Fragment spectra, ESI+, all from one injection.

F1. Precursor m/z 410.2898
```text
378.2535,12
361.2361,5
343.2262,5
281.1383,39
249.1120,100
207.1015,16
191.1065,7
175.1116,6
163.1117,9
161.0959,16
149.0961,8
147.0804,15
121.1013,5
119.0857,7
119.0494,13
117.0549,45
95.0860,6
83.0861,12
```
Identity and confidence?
Tentative composition C23H40NO5+. (p = 0.56). It comes off at 11.0 min.

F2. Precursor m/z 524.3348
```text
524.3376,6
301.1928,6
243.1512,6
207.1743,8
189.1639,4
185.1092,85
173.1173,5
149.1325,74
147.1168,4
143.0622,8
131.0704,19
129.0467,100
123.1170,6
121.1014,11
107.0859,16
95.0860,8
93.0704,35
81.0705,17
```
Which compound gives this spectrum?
Fragments with one fitting formula: 149.1325 C11H17+, 131.0704 C6H11O3+, 93.0704 C7H9+. Candidate ion formulas, none certain: C25H51NO8P+ (95% of fragment height). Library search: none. It comes off at 11.0 min.

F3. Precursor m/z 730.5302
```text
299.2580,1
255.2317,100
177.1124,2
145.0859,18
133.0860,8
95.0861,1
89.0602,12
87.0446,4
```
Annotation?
[M+NH4]+ of C36H72O13; probably CCCCCCCCCCCCCC(=O)OCCOCCOCCOCCOCCOCCOCCOCCOCCOCCOCCO or a near isomer. Class: Fatty Acyls. (p = 0.72). It comes off at 10.9 min.
Chance of each structure for C36H72O13 [M+NH4]+: 72% CCCCCCCCCCCCCC(=O)OCCOCCOCCOCCOCCOCCOCCOCCOCCOCCOCCO; 28% none of these

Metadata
Source given for the study: environmental samples
Instrument: Q Exactive
Preparation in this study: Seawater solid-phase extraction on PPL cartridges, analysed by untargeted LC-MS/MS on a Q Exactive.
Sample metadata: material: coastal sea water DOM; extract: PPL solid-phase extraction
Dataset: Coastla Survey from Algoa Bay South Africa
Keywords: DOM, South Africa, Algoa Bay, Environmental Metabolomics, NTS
